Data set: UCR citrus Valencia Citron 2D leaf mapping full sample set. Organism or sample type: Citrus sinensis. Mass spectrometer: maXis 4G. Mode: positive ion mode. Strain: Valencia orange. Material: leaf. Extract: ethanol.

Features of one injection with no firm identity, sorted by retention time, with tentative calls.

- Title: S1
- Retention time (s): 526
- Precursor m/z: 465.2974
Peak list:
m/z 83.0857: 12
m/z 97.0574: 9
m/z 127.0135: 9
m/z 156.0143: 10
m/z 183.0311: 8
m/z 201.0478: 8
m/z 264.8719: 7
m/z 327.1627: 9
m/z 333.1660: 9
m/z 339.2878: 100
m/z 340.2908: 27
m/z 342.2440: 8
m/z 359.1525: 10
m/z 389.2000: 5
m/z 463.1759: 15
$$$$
Fragments: 339.2878 C21H39O3+, 83.0857 C6H11+. Ion formula probably C23H46O7P+. (p = 0.75).
Ranked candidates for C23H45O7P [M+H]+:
- CCCCCCCCC=CCCCCCCCC(=O)OCC(O)COP(=O)(O)OCC (0.32)
- CCCCCCCCC=CCCCCCCCC(=O)OCC(O)COP(=O)(OC)OC (0.15)
- none of these (0.53)

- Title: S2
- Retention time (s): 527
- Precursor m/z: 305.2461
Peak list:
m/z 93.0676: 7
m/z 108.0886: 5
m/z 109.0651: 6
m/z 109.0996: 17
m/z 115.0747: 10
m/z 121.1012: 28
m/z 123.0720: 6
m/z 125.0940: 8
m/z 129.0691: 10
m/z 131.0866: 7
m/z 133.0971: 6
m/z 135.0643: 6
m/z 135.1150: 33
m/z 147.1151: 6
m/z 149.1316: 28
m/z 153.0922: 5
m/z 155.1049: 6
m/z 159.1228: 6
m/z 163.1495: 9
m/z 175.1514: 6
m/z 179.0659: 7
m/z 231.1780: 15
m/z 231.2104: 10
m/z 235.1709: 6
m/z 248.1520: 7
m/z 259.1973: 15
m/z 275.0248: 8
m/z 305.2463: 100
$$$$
Assigned ions: 149.1316 C11H17+, 121.1012 C9H13+. Composition C20H33O2+; not identified further.

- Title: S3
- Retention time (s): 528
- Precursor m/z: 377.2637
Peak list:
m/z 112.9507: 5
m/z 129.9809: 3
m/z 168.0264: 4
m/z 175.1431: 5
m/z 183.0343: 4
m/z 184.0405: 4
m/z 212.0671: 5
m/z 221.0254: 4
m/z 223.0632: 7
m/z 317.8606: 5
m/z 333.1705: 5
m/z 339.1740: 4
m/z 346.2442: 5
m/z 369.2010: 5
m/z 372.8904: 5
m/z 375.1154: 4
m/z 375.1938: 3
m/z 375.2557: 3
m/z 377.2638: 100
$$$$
Ion formula probably C21H38NaO4+. This ion alone may not settle the call.

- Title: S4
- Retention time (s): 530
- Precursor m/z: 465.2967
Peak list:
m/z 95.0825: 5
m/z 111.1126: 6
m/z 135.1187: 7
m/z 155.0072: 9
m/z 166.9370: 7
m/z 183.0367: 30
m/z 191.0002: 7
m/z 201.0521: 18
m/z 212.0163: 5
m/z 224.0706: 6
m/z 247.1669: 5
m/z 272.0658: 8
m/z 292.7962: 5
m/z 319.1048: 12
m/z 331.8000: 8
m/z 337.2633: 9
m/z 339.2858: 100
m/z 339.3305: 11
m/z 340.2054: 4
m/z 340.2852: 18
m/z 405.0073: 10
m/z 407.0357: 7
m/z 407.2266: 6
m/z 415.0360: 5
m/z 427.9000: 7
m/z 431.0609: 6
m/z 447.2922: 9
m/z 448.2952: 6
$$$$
C23H46O7P+; most likely C23H45O7P as [M+H]+. No structure assigned.

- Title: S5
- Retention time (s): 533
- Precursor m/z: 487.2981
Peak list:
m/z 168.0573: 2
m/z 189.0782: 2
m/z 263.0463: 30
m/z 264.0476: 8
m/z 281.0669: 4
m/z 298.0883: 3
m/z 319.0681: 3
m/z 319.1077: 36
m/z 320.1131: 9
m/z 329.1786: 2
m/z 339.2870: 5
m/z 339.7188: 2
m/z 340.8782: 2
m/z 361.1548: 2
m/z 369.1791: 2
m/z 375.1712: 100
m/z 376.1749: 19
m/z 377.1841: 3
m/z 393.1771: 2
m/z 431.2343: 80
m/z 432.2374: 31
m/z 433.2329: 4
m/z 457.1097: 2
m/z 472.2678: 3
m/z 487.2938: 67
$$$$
Neutral losses: C4H8 to 431.2343. [M+H]+ of C29H43O4P; best candidate, uncertain: CC(C)(C)c1cc2c(c(C(C)(C)C)c1)OP(=O)(O)Oc1c(cc(C(C)(C)C)cc1C(C)(C)C)C2. Class: Organic phosphoric acids and derivatives. (p = 0.55).
Ranked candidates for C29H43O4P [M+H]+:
- CC(C)(C)c1cc2c(c(C(C)(C)C)c1)OP(=O)(O)Oc1c(cc(C(C)(C)C)cc1C(C)(C)C)C2 (0.55)
- COP1(=O)Oc2c(cc(C(C)(C)C)cc2C(C)(C)C)-c2cc(C(C)(C)C)cc(C(C)(C)C)c2O1 (0.03)
- CC(C)(C)c1cc(C(C)(C)C)c2cc1Cc1cc(c(C(C)(C)C)cc1C(C)(C)C)OP(=O)(O)O2 (0.03)
- none of these (0.39)

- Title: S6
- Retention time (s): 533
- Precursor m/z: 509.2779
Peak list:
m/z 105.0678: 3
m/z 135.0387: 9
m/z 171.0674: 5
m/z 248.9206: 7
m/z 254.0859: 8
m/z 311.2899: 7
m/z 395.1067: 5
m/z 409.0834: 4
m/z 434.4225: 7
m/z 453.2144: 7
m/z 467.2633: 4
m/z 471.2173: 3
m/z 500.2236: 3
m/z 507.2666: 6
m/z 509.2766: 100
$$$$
Neutral losses: C4H8 to 453.2144. Ion formula probably C29H43NaO4P+. This ion alone may not settle the call.

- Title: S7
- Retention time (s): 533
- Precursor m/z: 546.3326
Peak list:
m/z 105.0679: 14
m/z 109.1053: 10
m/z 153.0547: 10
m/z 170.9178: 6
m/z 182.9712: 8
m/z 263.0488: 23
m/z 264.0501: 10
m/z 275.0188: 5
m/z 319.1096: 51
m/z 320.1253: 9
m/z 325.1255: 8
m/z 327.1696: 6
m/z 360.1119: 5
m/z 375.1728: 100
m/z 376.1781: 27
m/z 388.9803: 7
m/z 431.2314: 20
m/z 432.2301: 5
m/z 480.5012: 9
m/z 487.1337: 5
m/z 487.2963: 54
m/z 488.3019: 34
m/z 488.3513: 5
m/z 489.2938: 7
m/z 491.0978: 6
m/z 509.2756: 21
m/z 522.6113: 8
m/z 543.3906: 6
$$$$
Low-mass fragments fit 153.0547 C8H9O3+. Formula candidates: C31H49NO5P+ (60% of fragment height). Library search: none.

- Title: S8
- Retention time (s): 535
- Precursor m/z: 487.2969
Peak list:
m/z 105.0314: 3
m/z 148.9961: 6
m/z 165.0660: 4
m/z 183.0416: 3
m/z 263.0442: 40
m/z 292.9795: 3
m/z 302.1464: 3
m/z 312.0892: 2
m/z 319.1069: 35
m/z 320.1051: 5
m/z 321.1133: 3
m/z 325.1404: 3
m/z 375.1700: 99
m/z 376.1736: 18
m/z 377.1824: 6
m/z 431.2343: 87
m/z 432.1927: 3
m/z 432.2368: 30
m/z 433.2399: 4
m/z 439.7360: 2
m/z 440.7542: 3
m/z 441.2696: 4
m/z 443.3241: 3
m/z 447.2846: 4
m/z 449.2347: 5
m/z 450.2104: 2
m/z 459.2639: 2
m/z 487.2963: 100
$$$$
Neutral losses: C4H8 to 431.2343. C29H44O4P+; most likely C29H43O4P as [M+H]+. No structure assigned. A better scan would help confirm this. (p = 0.81).
Ranked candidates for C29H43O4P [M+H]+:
- CC(C)(C)c1cc2c(c(C(C)(C)C)c1)OP(=O)(O)Oc1c(cc(C(C)(C)C)cc1C(C)(C)C)C2 (0.33)
- none of these (0.67)

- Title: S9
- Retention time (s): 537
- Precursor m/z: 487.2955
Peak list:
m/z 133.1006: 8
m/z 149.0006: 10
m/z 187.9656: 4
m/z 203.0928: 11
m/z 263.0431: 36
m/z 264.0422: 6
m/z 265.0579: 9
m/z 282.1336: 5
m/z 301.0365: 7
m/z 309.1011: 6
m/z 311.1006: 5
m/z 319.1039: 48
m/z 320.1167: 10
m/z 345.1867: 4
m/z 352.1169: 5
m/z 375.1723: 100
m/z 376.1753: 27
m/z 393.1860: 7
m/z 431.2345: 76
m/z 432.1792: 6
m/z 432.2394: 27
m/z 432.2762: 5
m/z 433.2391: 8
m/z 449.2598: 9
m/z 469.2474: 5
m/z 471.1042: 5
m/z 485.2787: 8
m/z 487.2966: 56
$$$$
C29H44O4P+; most likely C29H43O4P as [M+H]+. No structure assigned. A better scan would help confirm this. (p = 0.81).
Ranked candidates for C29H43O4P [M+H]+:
- CC(C)(C)c1cc2c(c(C(C)(C)C)c1)OP(=O)(O)Oc1c(cc(C(C)(C)C)cc1C(C)(C)C)C2 (0.33)
- none of these (0.67)

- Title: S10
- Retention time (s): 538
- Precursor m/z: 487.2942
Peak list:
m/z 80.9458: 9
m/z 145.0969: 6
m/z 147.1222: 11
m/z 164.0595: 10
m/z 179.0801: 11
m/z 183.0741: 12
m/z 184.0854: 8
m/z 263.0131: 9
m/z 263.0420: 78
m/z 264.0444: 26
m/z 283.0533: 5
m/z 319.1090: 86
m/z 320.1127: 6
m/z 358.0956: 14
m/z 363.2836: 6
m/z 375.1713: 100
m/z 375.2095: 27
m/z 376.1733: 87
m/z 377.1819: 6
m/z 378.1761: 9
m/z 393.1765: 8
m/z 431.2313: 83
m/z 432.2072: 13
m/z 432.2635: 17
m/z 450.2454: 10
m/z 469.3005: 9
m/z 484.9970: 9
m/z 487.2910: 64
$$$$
Neutral losses: C4H8 to 431.2313. Low-mass fragments fit 145.0969 C6H13N2O2+. No confident formula. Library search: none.

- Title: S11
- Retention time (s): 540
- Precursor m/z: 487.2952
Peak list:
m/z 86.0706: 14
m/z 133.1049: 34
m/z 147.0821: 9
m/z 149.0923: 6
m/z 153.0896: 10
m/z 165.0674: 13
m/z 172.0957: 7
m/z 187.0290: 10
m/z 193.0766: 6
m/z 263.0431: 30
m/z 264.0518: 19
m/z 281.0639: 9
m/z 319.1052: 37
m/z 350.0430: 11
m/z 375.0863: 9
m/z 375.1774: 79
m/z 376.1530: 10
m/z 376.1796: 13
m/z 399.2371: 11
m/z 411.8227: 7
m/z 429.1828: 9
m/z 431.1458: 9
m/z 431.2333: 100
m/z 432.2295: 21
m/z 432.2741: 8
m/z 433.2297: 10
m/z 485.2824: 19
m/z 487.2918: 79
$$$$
Neutral losses: C4H8 to 431.2333. Low-mass fragments fit 86.0706 C3H8N3+. No confident formula. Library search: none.

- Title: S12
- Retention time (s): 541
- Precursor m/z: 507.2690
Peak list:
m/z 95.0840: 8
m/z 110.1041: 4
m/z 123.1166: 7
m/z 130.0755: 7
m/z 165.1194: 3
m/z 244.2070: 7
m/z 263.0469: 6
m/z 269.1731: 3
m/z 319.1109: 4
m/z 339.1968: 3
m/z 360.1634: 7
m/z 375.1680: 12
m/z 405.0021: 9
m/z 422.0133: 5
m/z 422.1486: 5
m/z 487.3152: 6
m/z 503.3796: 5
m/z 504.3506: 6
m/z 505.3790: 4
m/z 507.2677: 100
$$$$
Ion formula probably C29H40NaO6+. This ion alone may not settle the call.

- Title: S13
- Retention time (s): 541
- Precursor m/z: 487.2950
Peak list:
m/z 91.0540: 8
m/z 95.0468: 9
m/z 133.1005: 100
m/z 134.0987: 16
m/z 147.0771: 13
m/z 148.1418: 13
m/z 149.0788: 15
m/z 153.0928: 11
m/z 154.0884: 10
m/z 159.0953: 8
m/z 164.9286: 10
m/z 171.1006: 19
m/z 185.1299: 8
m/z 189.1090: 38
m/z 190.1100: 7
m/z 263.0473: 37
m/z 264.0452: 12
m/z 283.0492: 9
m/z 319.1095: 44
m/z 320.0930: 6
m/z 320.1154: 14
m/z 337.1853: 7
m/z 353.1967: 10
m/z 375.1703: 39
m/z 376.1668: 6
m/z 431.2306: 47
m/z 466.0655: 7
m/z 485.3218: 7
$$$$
Neutral losses: C4H8 to 431.2306. Peaks explained: 375.1703 C21H28O4P+, 319.1095 C17H20O4P+, 133.1005 C10H13+, 91.0540 C7H7+. Ion formula probably C29H44O4P+.

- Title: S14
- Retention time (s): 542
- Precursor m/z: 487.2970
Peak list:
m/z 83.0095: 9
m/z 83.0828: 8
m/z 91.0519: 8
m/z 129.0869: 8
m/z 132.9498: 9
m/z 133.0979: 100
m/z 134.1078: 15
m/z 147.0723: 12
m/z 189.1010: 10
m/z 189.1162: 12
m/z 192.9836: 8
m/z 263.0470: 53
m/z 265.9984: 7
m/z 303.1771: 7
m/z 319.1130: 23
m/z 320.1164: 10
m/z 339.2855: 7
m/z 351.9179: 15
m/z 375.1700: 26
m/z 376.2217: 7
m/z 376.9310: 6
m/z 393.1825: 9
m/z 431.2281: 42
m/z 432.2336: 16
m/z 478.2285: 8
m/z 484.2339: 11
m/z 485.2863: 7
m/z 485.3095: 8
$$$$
Ion formula probably C29H44O4P+.

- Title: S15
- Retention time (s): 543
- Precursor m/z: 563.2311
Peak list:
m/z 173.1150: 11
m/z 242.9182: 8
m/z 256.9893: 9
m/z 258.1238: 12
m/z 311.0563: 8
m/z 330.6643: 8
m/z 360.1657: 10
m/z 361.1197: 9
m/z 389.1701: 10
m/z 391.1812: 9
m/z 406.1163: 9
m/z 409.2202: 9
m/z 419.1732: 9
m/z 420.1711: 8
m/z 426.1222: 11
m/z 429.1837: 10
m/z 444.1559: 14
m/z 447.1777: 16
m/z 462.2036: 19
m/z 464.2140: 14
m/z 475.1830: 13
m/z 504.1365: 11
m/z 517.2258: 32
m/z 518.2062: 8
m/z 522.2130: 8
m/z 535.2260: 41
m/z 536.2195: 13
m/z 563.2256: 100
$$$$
Neutral losses: HCN to 536.2195, CH2O2 to 517.2258. No confident formula. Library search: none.
